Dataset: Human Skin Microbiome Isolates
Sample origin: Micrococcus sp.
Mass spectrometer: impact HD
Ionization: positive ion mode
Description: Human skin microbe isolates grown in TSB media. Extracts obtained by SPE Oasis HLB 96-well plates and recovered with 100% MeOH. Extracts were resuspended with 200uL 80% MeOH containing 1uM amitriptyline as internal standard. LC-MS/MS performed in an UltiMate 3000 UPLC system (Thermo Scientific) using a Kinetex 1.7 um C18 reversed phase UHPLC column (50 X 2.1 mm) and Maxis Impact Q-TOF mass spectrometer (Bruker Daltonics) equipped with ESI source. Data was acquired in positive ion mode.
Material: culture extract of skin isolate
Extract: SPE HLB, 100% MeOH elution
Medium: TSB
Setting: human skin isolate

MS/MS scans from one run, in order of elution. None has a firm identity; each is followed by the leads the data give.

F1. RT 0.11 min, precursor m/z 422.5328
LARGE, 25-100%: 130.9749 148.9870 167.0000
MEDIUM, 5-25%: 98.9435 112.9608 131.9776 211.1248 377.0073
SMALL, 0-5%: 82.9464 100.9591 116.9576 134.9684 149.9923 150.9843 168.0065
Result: Likely inorganic or metal-containing ion.

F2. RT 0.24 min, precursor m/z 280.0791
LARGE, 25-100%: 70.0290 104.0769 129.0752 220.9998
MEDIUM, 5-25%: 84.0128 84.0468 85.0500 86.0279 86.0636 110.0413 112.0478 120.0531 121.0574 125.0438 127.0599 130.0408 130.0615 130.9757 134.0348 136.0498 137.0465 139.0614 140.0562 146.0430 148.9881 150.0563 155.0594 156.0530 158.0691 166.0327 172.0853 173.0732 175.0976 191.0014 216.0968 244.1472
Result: Low-mass fragments fit 139.0614 C5H7N4O+, 70.0290 C3H4NO+. No confident formula. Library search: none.

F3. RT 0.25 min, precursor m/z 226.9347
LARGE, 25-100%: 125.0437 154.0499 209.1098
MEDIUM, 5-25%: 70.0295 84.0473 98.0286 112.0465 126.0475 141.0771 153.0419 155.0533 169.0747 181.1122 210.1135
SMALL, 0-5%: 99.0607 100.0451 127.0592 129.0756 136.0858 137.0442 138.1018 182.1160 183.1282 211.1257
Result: No confident formula. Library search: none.
